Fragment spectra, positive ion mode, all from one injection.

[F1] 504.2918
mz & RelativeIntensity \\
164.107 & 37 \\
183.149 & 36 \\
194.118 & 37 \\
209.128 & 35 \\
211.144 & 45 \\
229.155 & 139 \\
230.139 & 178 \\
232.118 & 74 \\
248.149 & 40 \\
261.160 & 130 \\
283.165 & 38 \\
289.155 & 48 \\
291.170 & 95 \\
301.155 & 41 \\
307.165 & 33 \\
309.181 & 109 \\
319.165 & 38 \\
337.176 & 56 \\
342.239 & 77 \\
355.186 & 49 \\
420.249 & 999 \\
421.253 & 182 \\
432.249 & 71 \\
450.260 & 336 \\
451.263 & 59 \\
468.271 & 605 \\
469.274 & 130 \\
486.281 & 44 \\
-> Precursor loses 2 H2O to 468.271, 3 H2O to 450.260. Observed at 2.5 min.

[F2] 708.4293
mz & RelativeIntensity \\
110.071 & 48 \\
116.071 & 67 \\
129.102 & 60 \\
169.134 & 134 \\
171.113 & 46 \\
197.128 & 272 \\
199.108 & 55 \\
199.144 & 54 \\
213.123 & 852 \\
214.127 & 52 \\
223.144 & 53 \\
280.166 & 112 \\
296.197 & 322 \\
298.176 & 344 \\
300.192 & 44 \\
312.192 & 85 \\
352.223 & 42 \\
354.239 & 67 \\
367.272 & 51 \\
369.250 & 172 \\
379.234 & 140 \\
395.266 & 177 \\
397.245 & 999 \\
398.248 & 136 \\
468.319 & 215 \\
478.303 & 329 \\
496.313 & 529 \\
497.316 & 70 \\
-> Likely CC(C)C(NC(=O)C(NC(=O)C1CCCN1C(=O)C(N)C(C)O)C(C)C)C(=O)NC(C(=O)N1CCCC1C(=O)N1CCCC1C(=O)O)C(C)C or a close isomer (C34H57N7O9, [M+H]+). Likely class: Polypeptides. Observed at 2.7 min.
Fragment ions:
  496.313 C24H42N5O6+
  367.272 C19H35N4O3+
  312.192 C15H26N3O4+
  300.192 C14H26N3O4+
  298.176 C14H24N3O4+
  296.197 C15H26N3O3+
  280.166 C14H22N3O3+
  223.144 C12H19N2O2+
  213.123 C10H17N2O3+
  199.144 C10H19N2O2+
  199.108 C9H15N2O3+
  197.128 C10H17N2O2+
  171.113 C8H15N2O2+
  169.134 C9H17N2O+
  116.071 C5H10NO2+
  110.071 C5H8N3+
Chance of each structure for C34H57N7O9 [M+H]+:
  CC(C)C(NC(=O)C(NC(=O)C1CCCN1C(=O)C(N)C(C)O)C(C)C)C(=O)NC(C(=O)N1CCCC1C(=O)N1CCCC1C(=O)O)C(C)C (0.80)
  none of these (0.20)

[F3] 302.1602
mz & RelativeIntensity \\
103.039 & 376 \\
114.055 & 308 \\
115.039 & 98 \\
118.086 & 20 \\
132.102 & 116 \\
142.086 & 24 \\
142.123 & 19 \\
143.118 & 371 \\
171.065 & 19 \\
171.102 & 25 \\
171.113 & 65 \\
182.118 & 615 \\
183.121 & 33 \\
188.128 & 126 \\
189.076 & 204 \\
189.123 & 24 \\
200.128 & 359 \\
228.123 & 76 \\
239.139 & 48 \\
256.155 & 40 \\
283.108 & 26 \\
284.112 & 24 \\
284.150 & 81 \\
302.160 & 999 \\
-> Best ion formula, uncertain: C14H24NO6+. Observed at 2.5 min.
Fragment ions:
  302.160 C14H24NO6+ precursor
  284.150 C14H22NO5+ (loss of H2O)
  256.155 C13H22NO4+ (loss of CH2O2)
  228.123 C11H18NO4+ (loss of C3H6O2)
  200.128 C10H18NO3+
  189.076 C8H13O5+
  188.128 C9H18NO3+
  182.118 C10H16NO2+
  171.102 C9H15O3+
  132.102 C6H14NO2+
  115.039 C5H7O3+
  114.055 C5H8NO2+
  103.039 C4H7O3+

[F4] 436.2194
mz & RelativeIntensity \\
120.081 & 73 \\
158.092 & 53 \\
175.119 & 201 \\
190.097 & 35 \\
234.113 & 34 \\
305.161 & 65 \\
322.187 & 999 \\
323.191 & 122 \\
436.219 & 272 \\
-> Best ion formula, uncertain: C20H30N5O6+. Observed at 2.5 min.
Fragment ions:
  436.219 C20H30N5O6+ precursor
  322.187 C15H24N5O3+
  305.161 C15H21N4O3+
  175.119 C6H15N4O2+
  158.092 C6H12N3O2+

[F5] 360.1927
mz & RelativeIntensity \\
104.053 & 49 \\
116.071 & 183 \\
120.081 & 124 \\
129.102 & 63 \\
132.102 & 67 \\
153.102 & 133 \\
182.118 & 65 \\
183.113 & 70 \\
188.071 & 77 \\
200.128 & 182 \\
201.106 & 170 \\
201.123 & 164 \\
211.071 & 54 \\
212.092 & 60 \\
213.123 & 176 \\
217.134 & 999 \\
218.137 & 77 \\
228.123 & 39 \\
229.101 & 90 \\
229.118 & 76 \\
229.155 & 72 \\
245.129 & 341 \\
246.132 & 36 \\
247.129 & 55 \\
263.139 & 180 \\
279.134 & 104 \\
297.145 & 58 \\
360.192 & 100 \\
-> Reads as calcium adduct ion (CaC15H32N2O5+). Observed at 2.5 min.

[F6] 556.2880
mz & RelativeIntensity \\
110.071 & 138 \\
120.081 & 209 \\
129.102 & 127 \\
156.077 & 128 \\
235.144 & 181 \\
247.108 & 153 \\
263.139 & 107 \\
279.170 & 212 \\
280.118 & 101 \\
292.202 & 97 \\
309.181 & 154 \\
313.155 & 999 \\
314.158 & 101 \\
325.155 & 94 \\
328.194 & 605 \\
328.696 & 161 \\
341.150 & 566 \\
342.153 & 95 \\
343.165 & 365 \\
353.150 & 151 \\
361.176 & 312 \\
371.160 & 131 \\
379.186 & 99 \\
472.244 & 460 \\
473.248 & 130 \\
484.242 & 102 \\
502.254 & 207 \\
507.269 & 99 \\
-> Best ion formula, uncertain: C26H42N3O10+. The call may need more than this one scan. Observed at 2.5 min.
Fragment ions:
  502.254 C26H36N3O7+ (loss of 3 H2O)
  484.242 C23H36N2O9+•
  472.244 C25H34N3O6+ (loss of CH8O4)
  379.186 C19H27N2O6+
  361.176 C19H25N2O5+
  328.194 C23H24N2+•
  309.181 C16H25N2O4+
  292.202 C16H26N3O2+
  280.118 C14H18NO5+
  279.170 C15H23N2O3+
  263.139 C14H19N2O3+
  247.108 C13H15N2O3+
  235.144 C13H19N2O2+
  156.077 C6H10N3O2+
  110.071 C5H8N3+
Chance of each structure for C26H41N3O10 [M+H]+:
  COC(=O)C(Cc1ccccc1)NC(=O)C(CC(C)C)NC(=O)C(NCC(=O)C(O)C(O)C(O)CO)C(C)O (in silico) (0.11)
  none of these (0.89)

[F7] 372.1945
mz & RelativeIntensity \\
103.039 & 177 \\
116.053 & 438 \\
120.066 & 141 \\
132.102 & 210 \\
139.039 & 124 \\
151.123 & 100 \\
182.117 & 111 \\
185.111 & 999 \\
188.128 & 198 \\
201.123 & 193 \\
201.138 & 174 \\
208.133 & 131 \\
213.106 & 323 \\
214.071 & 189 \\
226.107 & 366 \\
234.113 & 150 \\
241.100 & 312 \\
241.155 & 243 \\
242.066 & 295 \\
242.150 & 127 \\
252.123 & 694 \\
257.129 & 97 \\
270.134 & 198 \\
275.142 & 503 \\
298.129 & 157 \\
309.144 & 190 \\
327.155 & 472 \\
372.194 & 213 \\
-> C17H30N3O4S+; most likely C17H29N3O4S as [M+H]+. No structure assigned. A better scan would help confirm this. Observed at 2.6 min.
Fragment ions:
  372.194 C17H30N3O4S+ precursor
  275.142 C12H23N2O3S+ (loss of C5H7NO)
  257.129 C15H17N2O2+
  252.123 C13H18NO4+
  242.150 C11H20N3O3+
  241.155 C12H21N2O3+
  241.100 C11H17N2O2S+
  234.113 C13H16NO3+
  226.107 C11H16NO4+
  213.106 C10H17N2OS+
  208.133 C12H18NO2+
  201.138 C13H17N2+
  201.123 C9H17N2O3+
  188.128 C9H18NO3+
  185.111 C9H17N2S+
  182.117 C10H16NO2+
  151.123 C9H15N2+
  139.039 C7H7O3+
  132.102 C6H14NO2+
  116.053 C5H10NS+
  103.039 C4H7O3+

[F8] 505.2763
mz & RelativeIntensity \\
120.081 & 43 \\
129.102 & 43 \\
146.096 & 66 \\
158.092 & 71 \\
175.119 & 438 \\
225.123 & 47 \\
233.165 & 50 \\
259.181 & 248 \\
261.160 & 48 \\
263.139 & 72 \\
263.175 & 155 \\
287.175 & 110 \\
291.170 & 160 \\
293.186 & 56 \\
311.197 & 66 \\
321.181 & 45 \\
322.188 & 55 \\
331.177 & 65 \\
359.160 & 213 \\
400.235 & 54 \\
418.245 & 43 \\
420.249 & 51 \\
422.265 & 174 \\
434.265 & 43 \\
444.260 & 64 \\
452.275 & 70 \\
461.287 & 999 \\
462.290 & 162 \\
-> Best ion formula, uncertain: C24H37N6O6+. A better scan would help confirm this. Observed at 2.7 min.
Fragment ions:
  461.287 C23H37N6O4+ (loss of CO2)
  444.260 C23H34N5O4+ (loss of CH3NO2)
  434.265 C23H36N3O5+ (loss of CHN3O)
  422.265 C22H36N3O5+ (loss of C2HN3O)
  420.249 C22H34N3O5+ (loss of C2H3N3O)
  418.245 C21H32N5O4+ (loss of C3H5NO2)
  400.235 C21H30N5O3+
  359.160 C19H23N2O5+
  331.177 C17H23N4O3+
  322.188 C15H24N5O3+
  321.181 C17H25N2O4+
  311.197 C16H27N2O4+
  293.186 C16H25N2O3+
  291.170 C16H23N2O3+
  287.175 C17H23N2O2+
  263.175 C15H23N2O2+
  263.139 C14H19N2O3+
  261.160 C15H21N2O2+
  259.181 C16H23N2O+
  233.165 C14H21N2O+
  225.123 C11H17N2O3+
  175.119 C6H15N4O2+
  158.092 C6H12N3O2+
  146.096 C10H12N+

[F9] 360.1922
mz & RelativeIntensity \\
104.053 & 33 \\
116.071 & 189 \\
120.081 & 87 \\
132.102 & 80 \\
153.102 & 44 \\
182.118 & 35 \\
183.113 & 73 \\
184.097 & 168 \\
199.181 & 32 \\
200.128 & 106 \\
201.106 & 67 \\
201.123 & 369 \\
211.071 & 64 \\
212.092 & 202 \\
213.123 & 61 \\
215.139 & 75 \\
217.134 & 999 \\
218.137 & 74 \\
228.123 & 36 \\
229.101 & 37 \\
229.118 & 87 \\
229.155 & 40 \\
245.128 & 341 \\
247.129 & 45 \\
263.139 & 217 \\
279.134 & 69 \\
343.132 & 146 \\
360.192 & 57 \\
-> Reads as calcium adduct ion (CaC15H32N2O5+). Observed at 2.6 min.

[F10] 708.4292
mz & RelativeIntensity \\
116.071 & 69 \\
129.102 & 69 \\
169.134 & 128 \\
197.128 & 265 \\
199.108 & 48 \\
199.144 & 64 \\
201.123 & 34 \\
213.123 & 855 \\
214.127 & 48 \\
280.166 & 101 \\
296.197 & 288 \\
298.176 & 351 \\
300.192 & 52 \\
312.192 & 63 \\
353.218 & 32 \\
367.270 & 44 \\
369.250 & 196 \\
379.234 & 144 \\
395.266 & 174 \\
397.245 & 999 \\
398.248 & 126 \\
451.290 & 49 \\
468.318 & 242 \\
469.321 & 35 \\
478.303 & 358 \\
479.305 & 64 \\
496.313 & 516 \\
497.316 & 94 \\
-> Likely CC(C)C(NC(=O)C(NC(=O)C1CCCN1C(=O)C(N)C(C)O)C(C)C)C(=O)NC(C(=O)N1CCCC1C(=O)N1CCCC1C(=O)O)C(C)C or a close isomer (C34H57N7O9, [M+H]+). Likely class: Polypeptides. Observed at 2.6 min.
Fragment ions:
  496.313 C24H42N5O6+
  312.192 C15H26N3O4+
  300.192 C14H26N3O4+
  298.176 C14H24N3O4+
  296.197 C15H26N3O3+
  280.166 C14H22N3O3+
  213.123 C10H17N2O3+
  199.144 C10H19N2O2+
  199.108 C9H15N2O3+
  197.128 C10H17N2O2+
  169.134 C9H17N2O+
  116.071 C5H10NO2+
Chance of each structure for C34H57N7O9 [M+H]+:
  CC(C)C(NC(=O)C(NC(=O)C1CCCN1C(=O)C(N)C(C)O)C(C)C)C(=O)NC(C(=O)N1CCCC1C(=O)N1CCCC1C(=O)O)C(C)C (0.80)
  none of these (0.20)

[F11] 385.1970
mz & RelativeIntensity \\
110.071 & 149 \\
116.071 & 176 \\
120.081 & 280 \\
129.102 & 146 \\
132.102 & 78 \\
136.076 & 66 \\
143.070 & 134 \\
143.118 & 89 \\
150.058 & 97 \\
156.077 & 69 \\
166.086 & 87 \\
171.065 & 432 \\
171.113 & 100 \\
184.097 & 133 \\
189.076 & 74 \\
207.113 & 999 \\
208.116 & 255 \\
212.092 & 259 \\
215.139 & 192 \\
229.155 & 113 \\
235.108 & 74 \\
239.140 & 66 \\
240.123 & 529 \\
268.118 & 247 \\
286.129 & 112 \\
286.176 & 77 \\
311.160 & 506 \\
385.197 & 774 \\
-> Best ion formula, uncertain: C18H29N2O7+. Observed at 2.5 min.
Fragment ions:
  385.197 C18H29N2O7+ precursor
  311.160 C15H23N2O5+ (loss of C3H6O2)
  286.129 C13H20NO6+ (loss of C5H9NO)
  268.118 C13H18NO5+
  240.123 C12H18NO4+
  239.140 C12H19N2O3+
  235.108 C12H15N2O3+
  229.155 C11H21N2O3+
  215.139 C10H19N2O3+
  212.092 C10H14NO4+
  207.113 C11H15N2O2+
  189.076 C8H13O5+
  184.097 C9H14NO3+
  171.113 C8H15N2O2+
  171.065 C8H11O4+
  166.086 C9H12NO2+
  143.118 C7H15N2O+
  143.070 C7H11O3+
  136.076 C8H10NO+
  132.102 C6H14NO2+
  116.071 C5H10NO2+

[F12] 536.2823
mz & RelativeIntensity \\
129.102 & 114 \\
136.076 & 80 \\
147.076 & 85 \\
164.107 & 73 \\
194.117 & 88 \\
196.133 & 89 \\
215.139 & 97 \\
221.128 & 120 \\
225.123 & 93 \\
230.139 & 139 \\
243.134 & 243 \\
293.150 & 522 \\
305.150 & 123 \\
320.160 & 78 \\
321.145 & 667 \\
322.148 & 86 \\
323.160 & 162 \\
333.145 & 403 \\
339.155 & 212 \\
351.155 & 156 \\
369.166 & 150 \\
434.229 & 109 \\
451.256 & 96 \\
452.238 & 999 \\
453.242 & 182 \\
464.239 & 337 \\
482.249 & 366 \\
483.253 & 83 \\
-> Precursor loses 3 H2O to 482.249. Small ions: 164.107 C10H14NO+, 147.076 C5H11N2O3+, 136.076 C8H10NO+. Observed at 2.6 min.

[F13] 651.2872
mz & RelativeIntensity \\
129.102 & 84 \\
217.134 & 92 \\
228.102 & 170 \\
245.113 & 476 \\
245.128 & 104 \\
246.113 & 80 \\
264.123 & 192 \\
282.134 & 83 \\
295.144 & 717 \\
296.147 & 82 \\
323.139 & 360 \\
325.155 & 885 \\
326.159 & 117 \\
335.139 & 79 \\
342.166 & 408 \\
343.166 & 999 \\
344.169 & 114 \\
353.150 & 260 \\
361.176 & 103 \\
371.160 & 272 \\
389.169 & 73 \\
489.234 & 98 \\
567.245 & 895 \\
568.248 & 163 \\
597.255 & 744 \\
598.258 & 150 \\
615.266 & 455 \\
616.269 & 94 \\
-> C30H43N4O12+; most likely C30H42N4O12 as [M+H]+. No structure assigned. Observed at 2.5 min.
Fragment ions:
  615.266 C30H39N4O10+ (loss of 2 H2O)
  597.255 C30H37N4O9+ (loss of 3 H2O)
  489.234 C24H33N4O7+
  371.160 C20H23N2O5+
  361.176 C19H25N2O5+
  353.150 C20H21N2O4+
  343.166 C19H23N2O4+
  342.166 C15H24N3O6+
  335.139 C20H19N2O3+
  325.155 C19H21N2O3+
  323.139 C19H19N2O3+
  295.144 C18H19N2O2+
  282.134 C14H20NO5+
  264.123 C14H18NO4+
  246.113 C14H16NO3+
  245.128 C14H17N2O2+
  245.113 C10H17N2O5+
  228.102 C14H14NO2+
  217.134 C13H17N2O+

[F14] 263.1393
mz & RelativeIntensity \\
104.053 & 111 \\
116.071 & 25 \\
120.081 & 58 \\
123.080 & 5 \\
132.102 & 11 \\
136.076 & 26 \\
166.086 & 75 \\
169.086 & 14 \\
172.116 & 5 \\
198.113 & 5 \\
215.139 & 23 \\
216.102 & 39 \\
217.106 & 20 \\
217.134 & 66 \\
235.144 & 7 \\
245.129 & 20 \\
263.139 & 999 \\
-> Ion formula C14H19N2O3+; adduct and structure open. Likely class: Carboxylic acids and derivatives. A better scan would help confirm this. Observed at 2.6 min.
Fragment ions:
  263.139 C14H19N2O3+ precursor
  245.129 C14H17N2O2+ (loss of H2O)
  235.144 C13H19N2O2+ (loss of CO)
  217.134 C13H17N2O+ (loss of CH2O2)
  216.102 C13H14NO2+ (loss of CH5NO)
  198.113 C10H16NO3+ (loss of C4H3N)
  169.086 C9H13O3+ (loss of C5H6N2)
  166.086 C9H12NO2+ (loss of C5H7NO)
  136.076 C8H10NO+
  132.102 C6H14NO2+
  123.080 C8H11O+
  116.071 C5H10NO2+

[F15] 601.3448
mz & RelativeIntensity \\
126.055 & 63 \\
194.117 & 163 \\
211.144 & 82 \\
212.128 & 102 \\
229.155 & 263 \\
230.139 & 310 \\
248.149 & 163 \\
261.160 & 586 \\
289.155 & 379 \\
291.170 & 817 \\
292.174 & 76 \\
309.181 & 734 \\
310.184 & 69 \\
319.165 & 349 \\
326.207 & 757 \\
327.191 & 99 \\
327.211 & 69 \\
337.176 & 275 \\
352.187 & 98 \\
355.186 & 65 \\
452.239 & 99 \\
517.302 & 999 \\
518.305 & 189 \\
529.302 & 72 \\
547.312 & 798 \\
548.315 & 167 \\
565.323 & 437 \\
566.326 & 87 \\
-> C28H49N4O10+; most likely C28H48N4O10 as [M+H]+. No structure assigned. Observed at 2.7 min.
Fragment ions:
  565.323 C28H45N4O8+ (loss of 2 H2O)
  547.312 C28H43N4O7+ (loss of 3 H2O)
  452.239 C22H34N3O7+
  355.186 C17H27N2O6+
  352.187 C17H26N3O5+
  337.176 C17H25N2O5+
  327.191 C16H27N2O5+
  326.207 C16H28N3O4+
  319.165 C17H23N2O4+
  309.181 C16H25N2O4+
  291.170 C16H23N2O3+
  289.155 C16H21N2O3+
  261.160 C15H21N2O2+
  248.149 C11H22NO5+
  230.139 C11H20NO4+
  229.155 C11H21N2O3+
  212.128 C11H18NO3+
  211.144 C11H19N2O2+
  194.117 C11H16NO2+
  126.055 C6H8NO2+

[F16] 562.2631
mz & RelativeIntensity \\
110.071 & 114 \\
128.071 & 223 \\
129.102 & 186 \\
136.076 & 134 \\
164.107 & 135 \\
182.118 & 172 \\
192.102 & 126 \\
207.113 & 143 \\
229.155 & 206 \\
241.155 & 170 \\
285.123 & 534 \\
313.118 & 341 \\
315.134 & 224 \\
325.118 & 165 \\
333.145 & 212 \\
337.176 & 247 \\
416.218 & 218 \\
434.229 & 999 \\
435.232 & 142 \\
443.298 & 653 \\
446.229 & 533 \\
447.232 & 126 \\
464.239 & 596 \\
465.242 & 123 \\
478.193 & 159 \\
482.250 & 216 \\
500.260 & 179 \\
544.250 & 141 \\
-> Small ions: 164.107 C10H14NO+, 136.076 C8H10NO+, 128.071 C6H10NO2+, 110.071 C5H8N3+. Observed at 2.5 min.

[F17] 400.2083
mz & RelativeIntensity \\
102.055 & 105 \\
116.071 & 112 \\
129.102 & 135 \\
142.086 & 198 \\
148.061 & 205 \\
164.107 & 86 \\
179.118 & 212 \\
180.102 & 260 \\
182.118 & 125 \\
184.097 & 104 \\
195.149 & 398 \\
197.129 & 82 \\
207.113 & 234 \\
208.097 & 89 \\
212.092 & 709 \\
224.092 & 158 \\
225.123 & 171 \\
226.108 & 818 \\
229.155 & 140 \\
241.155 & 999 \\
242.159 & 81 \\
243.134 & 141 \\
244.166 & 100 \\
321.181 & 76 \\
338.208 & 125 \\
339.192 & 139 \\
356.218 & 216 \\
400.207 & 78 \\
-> C18H30N3O7+; most likely C18H29N3O7 as [M+H]+. No structure assigned. A better scan would help confirm this. Observed at 2.5 min.
Fragment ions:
  400.207 C18H30N3O7+ precursor
  356.218 C17H30N3O5+ (loss of CO2)
  339.192 C17H27N2O5+ (loss of CH3NO2)
  338.208 C17H28N3O4+ (loss of CH2O3)
  321.181 C17H25N2O4+ (loss of CH5NO3)
  244.166 C11H22N3O3+
  243.134 C11H19N2O4+
  241.155 C12H21N2O3+
  229.155 C11H21N2O3+
  226.108 C11H16NO4+
  225.123 C11H17N2O3+
  224.092 C11H14NO4+
  212.092 C10H14NO4+
  208.097 C11H14NO3+
  207.113 C11H15N2O2+
  197.129 C10H17N2O2+
  195.149 C11H19N2O+
  184.097 C9H14NO3+
  182.118 C10H16NO2+
  180.102 C10H14NO2+
  179.118 C10H15N2O+
  164.107 C10H14NO+
  148.061 C5H10NO4+
  142.086 C7H12NO2+
  116.071 C5H10NO2+
  102.055 C4H8NO2+

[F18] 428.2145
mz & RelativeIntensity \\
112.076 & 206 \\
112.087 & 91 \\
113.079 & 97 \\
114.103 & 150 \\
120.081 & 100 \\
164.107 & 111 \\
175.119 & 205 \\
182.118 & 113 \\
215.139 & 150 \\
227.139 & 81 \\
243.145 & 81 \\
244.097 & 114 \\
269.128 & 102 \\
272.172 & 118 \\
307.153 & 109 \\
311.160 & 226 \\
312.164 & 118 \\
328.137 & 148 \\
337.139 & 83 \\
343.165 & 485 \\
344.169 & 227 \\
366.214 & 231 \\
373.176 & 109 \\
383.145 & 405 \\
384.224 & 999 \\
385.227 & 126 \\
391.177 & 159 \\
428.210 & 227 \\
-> Best ion formula, uncertain: C21H31N3NaO5+. Another ion of the same compound would help confirm this. Observed at 2.7 min.

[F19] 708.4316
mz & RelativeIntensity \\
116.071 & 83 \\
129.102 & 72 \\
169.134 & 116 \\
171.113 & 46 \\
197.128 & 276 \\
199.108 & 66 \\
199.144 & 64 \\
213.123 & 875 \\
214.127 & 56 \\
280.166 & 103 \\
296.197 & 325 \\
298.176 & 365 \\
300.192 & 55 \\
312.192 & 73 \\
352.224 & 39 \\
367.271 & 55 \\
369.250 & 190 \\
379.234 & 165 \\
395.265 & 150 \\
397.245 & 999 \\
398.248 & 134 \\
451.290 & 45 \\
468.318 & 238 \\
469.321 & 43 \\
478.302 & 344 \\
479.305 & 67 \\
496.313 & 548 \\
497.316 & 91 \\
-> Likely CC(C)C(NC(=O)C(NC(=O)C1CCCN1C(=O)C(N)C(C)O)C(C)C)C(=O)NC(C(=O)N1CCCC1C(=O)N1CCCC1C(=O)O)C(C)C or a close isomer (C34H57N7O9, [M+H]+). Observed at 2.7 min.
Fragment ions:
  496.313 C24H42N5O6+
  451.290 C22H43O9+
  312.192 C15H26N3O4+
  300.192 C14H26N3O4+
  298.176 C14H24N3O4+
  296.197 C15H26N3O3+
  280.166 C14H22N3O3+
  213.123 C10H17N2O3+
  199.144 C10H19N2O2+
  199.108 C9H15N2O3+
  197.128 C10H17N2O2+
  171.113 C8H15N2O2+
  169.134 C9H17N2O+
  116.071 C5H10NO2+
Chance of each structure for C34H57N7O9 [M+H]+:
  CC(C)C(NC(=O)C(NC(=O)C1CCCN1C(=O)C(N)C(C)O)C(C)C)C(=O)NC(C(=O)N1CCCC1C(=O)N1CCCC1C(=O)O)C(C)C (0.80)
  none of these (0.20)

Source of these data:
Sample origin: Niastella sp. CF465
Mass spectrometer: Q Exactive
Preparation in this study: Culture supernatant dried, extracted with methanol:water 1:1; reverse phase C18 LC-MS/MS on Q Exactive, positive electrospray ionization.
Sample: material: culture supernatant; extract: methanol-water (1:1); strain: Niastella sp. CF465; medium: R2A; method: C18 reverse phase, positive mode, Q Exactive
Dataset: Populus trees 153 microbial isolates
